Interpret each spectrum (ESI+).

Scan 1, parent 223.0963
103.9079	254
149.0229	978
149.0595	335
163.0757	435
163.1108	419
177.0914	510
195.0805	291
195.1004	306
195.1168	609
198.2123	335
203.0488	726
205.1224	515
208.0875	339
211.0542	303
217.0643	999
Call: Ion C12H15O4+, likely [M+H]+ of C12H14O4; structure open. Elutes at 14.0 min.

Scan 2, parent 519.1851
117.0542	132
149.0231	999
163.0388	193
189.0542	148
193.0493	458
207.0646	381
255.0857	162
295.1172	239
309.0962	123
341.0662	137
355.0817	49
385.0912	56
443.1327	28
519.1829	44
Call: Best ion formula, uncertain: C26H31O11+. Elutes at 14.1 min.
Peak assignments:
  117.0542: C5H9O3+
  149.0231: C8H5O3+
  163.0388: C9H7O3+
  189.0542: C11H9O3+
  193.0493: C10H9O4+
  207.0646: C11H11O4+
  255.0857: C12H15O6+
  295.1172: C15H19O6+
  309.0962: C15H17O7+
  385.0912: C20H17O8+
  519.1829: C26H31O11+ precursor

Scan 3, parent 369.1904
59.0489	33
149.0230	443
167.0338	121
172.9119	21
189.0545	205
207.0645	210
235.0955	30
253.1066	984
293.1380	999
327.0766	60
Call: Ion C19H29O7+, likely [M+H]+ of C19H28O7; structure open. Elutes at 13.1 min.
Peak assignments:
  149.0230: C8H5O3+
  167.0338: C8H7O4+
  189.0545: C11H9O3+
  207.0645: C11H11O4+
  253.1066: C13H17O5+
  293.1380: C16H21O5+ (C3H8O2 lost)

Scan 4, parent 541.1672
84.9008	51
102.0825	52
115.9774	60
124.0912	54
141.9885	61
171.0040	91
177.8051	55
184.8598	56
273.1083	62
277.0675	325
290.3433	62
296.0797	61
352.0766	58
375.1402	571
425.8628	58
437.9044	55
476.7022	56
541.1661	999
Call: Best ion formula, uncertain: C26H30NaO11+. Elutes at 13.8 min.
Peak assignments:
  273.1083: C14H18NaO4+
  277.0675: C12H14NaO6+
  352.0766: C14H17NaO9+•
  375.1402: C18H24NaO7+
  541.1661: C26H30NaO11+ precursor

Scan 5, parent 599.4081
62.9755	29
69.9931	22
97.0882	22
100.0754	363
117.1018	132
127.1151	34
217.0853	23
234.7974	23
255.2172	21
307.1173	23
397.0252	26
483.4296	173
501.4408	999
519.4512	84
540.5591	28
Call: Ion C32H59N2O6S+, likely [M+H]+ of C32H58N2O6S; structure open. Likely class: Steroids and steroid derivatives. Elutes at 12.9 min.
Possible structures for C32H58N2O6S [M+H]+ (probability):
  CC(=O)NCCCNC1CCC2(C)C(C1)CC(O)C1C2CCC2(C)C(C(C)CCC(OS(=O)(=O)O)C(C)C)CCC12 (in silico), p=0.14
  none of these, p=0.86
Peak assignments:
  100.0754: C5H10NO+
  117.1018: C5H13N2O+
  501.4408: C32H57N2O2+ (H2O4S lost)
  519.4512: C32H59N2O3+ (SO3 lost)

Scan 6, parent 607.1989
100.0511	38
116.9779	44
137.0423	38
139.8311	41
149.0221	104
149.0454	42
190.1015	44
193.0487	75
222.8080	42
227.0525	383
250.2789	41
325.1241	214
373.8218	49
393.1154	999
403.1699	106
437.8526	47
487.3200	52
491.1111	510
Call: Best ion formula, uncertain: C27H36NaO14+. Elutes at 14.1 min.
Peak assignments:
  149.0221: C8H5O3+
  193.0487: C10H9O4+
  227.0525: C8H12NaO6+
  325.1241: C14H22NaO7+
  393.1154: C17H22NaO9+

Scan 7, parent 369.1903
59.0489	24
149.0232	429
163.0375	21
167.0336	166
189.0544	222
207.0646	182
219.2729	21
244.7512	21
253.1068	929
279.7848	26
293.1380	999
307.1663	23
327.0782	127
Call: Ion C19H29O7+, likely [M+H]+ of C19H28O7; structure open. Elutes at 13.1 min.
Peak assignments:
  149.0232: C8H5O3+
  167.0336: C8H7O4+
  189.0544: C11H9O3+
  207.0646: C11H11O4+
  253.1068: C13H17O5+
  293.1380: C16H21O5+ (C3H8O2 lost)

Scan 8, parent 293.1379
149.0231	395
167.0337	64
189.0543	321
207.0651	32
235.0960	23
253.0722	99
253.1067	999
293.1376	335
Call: Best ion formula, uncertain: C16H21O5+. Elutes at 13.0 min.
Peak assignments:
  149.0231: C8H5O3+
  167.0337: C8H7O4+
  189.0543: C11H9O3+
  253.1067: C13H17O5+ (C3H4 lost)
  293.1376: C16H21O5+ precursor

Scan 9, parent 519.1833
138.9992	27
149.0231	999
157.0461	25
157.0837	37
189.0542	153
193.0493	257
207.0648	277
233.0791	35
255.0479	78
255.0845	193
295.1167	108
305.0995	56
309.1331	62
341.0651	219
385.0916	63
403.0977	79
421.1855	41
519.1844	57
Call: Best ion formula, uncertain: C26H31O11+. Elutes at 13.8 min.
Peak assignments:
  149.0231: C8H5O3+
  189.0542: C11H9O3+
  193.0493: C10H9O4+
  207.0648: C11H11O4+
  295.1167: C15H19O6+
  309.1331: C16H21O6+
  341.0651: C18H13O7+
  385.0916: C20H17O8+
  421.1855: C22H29O8+ (C4H2O3 lost)
  519.1844: C26H31O11+ precursor

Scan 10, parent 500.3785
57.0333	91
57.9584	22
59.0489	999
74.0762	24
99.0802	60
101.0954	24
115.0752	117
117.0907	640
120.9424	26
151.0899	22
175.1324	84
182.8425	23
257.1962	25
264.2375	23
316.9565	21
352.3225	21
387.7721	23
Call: [M+NH4]+ of C24H50O9, probably PPG (8), CC(O)COC(C)COC(C)COC(C)COC(C)COC(C)COC(C)COC(C)CO. Likely class: Organooxygen compounds. Elutes at 13.0 min.
Possible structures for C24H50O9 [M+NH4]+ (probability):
  PPG (8), CC(O)COC(C)COC(C)COC(C)COC(C)COC(C)COC(C)COC(C)CO, p=0.72
  CC(O)COC(C)COC(C)COC(C)COCC(C)OCC(C)OCC(C)OCC(C)O, p=0.06
  none of these, p=0.22
Peak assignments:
  57.0333: C3H5O+
  59.0489: C3H7O+
  99.0802: C6H11O+
  115.0752: C6H11O2+
  117.0907: C6H13O2+
  175.1324: C9H19O3+

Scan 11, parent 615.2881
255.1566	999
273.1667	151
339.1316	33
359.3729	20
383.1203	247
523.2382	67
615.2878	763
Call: Ion C30H44N2NaO10+, likely [M+Na]+ of C30H44N2O10; structure open. Another ion of the same compound would help confirm this. Elutes at 13.4 min.
Peak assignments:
  255.1566: C12H24NaO4+
  273.1667: C12H26NaO5+
  383.1203: C18H20N2NaO6+
  615.2878: C30H44N2NaO10+ precursor

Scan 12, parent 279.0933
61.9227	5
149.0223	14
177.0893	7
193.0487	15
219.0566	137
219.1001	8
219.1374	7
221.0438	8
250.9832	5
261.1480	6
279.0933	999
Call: The ion is C18H16OP+. Elutes at 13.5 min.

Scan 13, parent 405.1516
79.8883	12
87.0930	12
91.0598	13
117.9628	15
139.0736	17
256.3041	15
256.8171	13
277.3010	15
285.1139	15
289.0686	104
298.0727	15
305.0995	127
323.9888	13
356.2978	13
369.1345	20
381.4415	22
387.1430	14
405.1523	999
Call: Best ion formula, uncertain: C19H26NaO8+. This scan alone may not settle the call. Elutes at 13.2 min.

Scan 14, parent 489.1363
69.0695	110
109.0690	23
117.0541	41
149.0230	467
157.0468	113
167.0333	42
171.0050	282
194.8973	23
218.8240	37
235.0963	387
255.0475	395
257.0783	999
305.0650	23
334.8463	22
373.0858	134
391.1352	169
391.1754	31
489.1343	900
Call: Ion C22H26NaO11+, likely [M+Na]+ of C22H26O11; structure open. Elutes at 14.4 min.
Peak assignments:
  69.0695: C5H9+
  117.0541: C5H9O3+
  149.0230: C8H5O3+
  157.0468: C5H10NaO4+
  167.0333: C8H7O4+
  235.0963: C13H15O4+
  255.0475: C9H12NaO7+
  257.0783: C13H14NaO4+
  391.1352: C18H24NaO8+ (C4H2O3 lost)
  489.1343: C22H26NaO11+ precursor

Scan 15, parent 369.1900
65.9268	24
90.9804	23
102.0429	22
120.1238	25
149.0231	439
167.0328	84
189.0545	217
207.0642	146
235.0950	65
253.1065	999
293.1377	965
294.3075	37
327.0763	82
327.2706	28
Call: Ion C19H29O7+, likely [M+H]+ of C19H28O7; structure open. Elutes at 13.0 min.
Peak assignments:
  149.0231: C8H5O3+
  167.0328: C8H7O4+
  189.0545: C11H9O3+
  207.0642: C11H11O4+
  235.0950: C13H15O4+
  253.1065: C13H17O5+
  293.1377: C16H21O5+ (C3H8O2 lost)

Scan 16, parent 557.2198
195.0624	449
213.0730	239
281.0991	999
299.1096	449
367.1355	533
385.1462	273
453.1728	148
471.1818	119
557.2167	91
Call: [M+Na]+ of C24H38O13, probably CC(O)CC(=O)OC(C)CC(=O)OC(C)CC(=O)OC(C)CC(=O)OC(C)CC(=O)OC(C)CC(=O)O. Elutes at 13.2 min.
Possible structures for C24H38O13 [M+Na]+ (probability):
  CC(O)CC(=O)OC(C)CC(=O)OC(C)CC(=O)OC(C)CC(=O)OC(C)CC(=O)OC(C)CC(=O)O, p=0.79
  none of these, p=0.21
Peak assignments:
  195.0624: C8H12NaO4+
  213.0730: C8H14NaO5+
  281.0991: C12H18NaO6+
  299.1096: C12H20NaO7+
  367.1355: C16H24NaO8+
  385.1462: C16H26NaO9+
  453.1728: C20H30NaO10+
  471.1818: C20H32NaO11+ (C4H6O2 lost)
  557.2167: C24H38NaO13+ precursor

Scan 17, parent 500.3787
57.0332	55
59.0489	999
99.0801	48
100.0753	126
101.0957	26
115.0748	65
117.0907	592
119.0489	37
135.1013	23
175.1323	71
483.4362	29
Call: [M+NH4]+ of C24H50O9, probably PPG (8), CC(O)COC(C)COC(C)COC(C)COC(C)COC(C)COC(C)COC(C)CO. Likely class: Organooxygen compounds. Elutes at 12.9 min.
Possible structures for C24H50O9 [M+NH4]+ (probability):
  PPG (8), CC(O)COC(C)COC(C)COC(C)COC(C)COC(C)COC(C)COC(C)CO, p=0.71
  CC(O)COC(C)COC(C)COC(C)COCC(C)OCC(C)OCC(C)OCC(C)O, p=0.06
  none of these, p=0.23
Peak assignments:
  57.0332: C3H5O+
  59.0489: C3H7O+
  99.0801: C6H11O+
  115.0748: C6H11O2+
  117.0907: C6H13O2+
  175.1323: C9H19O3+

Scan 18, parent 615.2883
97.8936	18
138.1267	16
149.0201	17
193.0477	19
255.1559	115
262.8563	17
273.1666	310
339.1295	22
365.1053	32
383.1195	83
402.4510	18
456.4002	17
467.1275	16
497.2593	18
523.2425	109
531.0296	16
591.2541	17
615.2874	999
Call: Best ion formula, uncertain: C30H44N2NaO10+. Elutes at 13.3 min.
Peak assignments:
  138.1267: C9H16N+
  149.0201: C6H6NaO3+
  255.1559: C12H24NaO4+
  273.1666: C12H26NaO5+
  339.1295: C17H20N2NaO4+
  383.1195: C18H20N2NaO6+
  497.2593: C26H38N2NaO6+
  523.2425: C29H35N2O7+ (CH9NaO3 lost)
  615.2874: C30H44N2NaO10+ precursor

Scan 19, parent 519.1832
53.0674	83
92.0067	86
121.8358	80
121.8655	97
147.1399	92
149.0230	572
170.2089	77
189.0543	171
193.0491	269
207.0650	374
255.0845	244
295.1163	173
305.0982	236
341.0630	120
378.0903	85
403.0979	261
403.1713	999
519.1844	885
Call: Ion C24H32NaO11+, likely [M+Na]+ of C24H32O11; structure open. This scan alone may not settle the call. Elutes at 14.4 min.
Peak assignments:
  149.0230: C8H5O3+
  189.0543: C11H9O3+
  193.0491: C10H9O4+
  207.0650: C11H11O4+
  295.1163: C15H19O6+
  305.0982: C14H18NaO6+
  341.0630: C16H14NaO7+
  403.0979: C18H20NaO9+
  403.1713: C20H28NaO7+
  519.1844: C24H32NaO11+ precursor

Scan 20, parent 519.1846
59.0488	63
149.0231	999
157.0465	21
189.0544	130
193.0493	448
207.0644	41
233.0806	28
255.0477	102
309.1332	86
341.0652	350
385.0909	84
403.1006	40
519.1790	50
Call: Best ion formula, uncertain: C26H31O11+. Elutes at 13.9 min.
Peak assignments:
  59.0488: C3H7O+
  149.0231: C8H5O3+
  189.0544: C11H9O3+
  193.0493: C10H9O4+
  207.0644: C11H11O4+
  309.1332: C16H21O6+
  341.0652: C18H13O7+
  385.0909: C20H17O8+
  519.1790: C26H31O11+ precursor

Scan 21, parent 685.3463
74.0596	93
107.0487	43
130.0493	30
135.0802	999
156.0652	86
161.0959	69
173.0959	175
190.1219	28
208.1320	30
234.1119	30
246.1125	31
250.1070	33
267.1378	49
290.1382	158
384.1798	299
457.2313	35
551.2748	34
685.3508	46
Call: Ion C40H49N2O8+, likely [M+H]+ of C40H48N2O8; structure open. Elutes at 13.0 min.
Possible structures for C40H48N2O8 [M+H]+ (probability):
  CC(C)(c1ccc(O)cc1)c1ccc(OCC(O)CNC(=O)CCC(=O)NCC(O)COc2ccc(C(C)(C)c3ccc(O)cc3)cc2)cc1 (in silico), p=0.22
  none of these, p=0.78
Peak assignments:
  74.0596: C3H8NO+
  107.0487: C7H7O+
  135.0802: C9H11O+
  156.0652: C7H10NO3+
  161.0959: C11H13O+
  173.0959: C12H13O+
  267.1378: C18H19O2+
  290.1382: C16H20NO4+
  384.1798: C22H26NO5+
  685.3508: C40H49N2O8+ precursor

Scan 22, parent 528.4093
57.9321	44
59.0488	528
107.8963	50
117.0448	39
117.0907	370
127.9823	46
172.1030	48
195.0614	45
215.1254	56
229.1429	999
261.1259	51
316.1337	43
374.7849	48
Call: Ion C26H58NO9+, likely [M+NH4]+ of C26H54O9; structure open. Elutes at 13.0 min.
Possible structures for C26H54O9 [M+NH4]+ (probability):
  CCOC(C)COC(C)COC(C)COC(C)COC(C)COC(C)COC(C)COC(C)CO, p=0.43
  CCOCC(C)OCC(C)OCC(C)OCC(C)OCC(C)OCC(C)OCC(C)OCC(C)O, p=0.24
  none of these, p=0.33
Peak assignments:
  59.0488: C3H7O+
  117.0907: C6H13O2+
  229.1429: C12H21O4+

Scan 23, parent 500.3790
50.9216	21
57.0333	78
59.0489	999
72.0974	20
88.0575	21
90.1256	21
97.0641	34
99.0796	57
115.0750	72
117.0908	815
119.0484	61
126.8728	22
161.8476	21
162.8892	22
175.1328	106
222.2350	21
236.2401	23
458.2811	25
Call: [M+NH4]+ of C24H50O9, probably PPG (8), CC(O)COC(C)COC(C)COC(C)COC(C)COC(C)COC(C)COC(C)CO. Likely class: Organooxygen compounds. Elutes at 12.7 min.
Possible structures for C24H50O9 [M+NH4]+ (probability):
  PPG (8), CC(O)COC(C)COC(C)COC(C)COC(C)COC(C)COC(C)COC(C)CO, p=0.70
  CC(O)COC(C)COC(C)COC(C)COCC(C)OCC(C)OCC(C)OCC(C)O, p=0.06
  none of these, p=0.24
Peak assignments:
  57.0333: C3H5O+
  59.0489: C3H7O+
  99.0796: C6H11O+
  115.0750: C6H11O2+
  117.0908: C6H13O2+
  119.0484: C8H7O+
  175.1328: C9H19O3+

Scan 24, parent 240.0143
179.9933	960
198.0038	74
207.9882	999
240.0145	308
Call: [M+H]+ of C10H9NO2S2, probably methyl 2-(1,3-benzothiazol-2-ylsulfanyl)acetate, COC(=O)CSc1nc2ccccc2s1. Elutes at 14.3 min.
Possible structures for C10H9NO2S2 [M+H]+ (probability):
  methyl 2-(1,3-benzothiazol-2-ylsulfanyl)acetate, COC(=O)CSc1nc2ccccc2s1, p=0.80
  none of these, p=0.20
Peak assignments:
  179.9933: C8H6NS2+ (*CSc1nc2ccccc2s1)
  198.0038: C8H8NOS2+ (C2H2O lost)
  207.9882: C9H6NOS2+ (CH4O lost)
  240.0145: C10H10NO2S2+ precursor

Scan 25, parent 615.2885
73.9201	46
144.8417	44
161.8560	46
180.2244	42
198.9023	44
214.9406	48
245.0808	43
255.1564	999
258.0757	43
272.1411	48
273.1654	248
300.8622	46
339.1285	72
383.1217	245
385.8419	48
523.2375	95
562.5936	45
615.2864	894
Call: Ion C30H44N2NaO10+, likely [M+Na]+ of C30H44N2O10; structure open. Another ion of the same compound would help confirm this. Elutes at 13.4 min.
Peak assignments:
  245.0808: C14H13O4+
  255.1564: C12H24NaO4+
  258.0757: C14H12NO4+
  272.1411: C18H19NNa+
  339.1285: C13H23O10+
  615.2864: C30H44N2NaO10+ precursor

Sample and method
Source given for the study: environmental samples
MS platform: Q Exactive
Preparation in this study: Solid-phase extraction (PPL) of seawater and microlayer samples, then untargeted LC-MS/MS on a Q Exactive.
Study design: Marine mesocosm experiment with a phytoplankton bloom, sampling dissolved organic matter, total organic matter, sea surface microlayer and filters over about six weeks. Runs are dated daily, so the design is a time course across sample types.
Sample: setting: seaspray mesocosm; extract: solid-phase extraction (PPL); material: sea surface microlayer
Data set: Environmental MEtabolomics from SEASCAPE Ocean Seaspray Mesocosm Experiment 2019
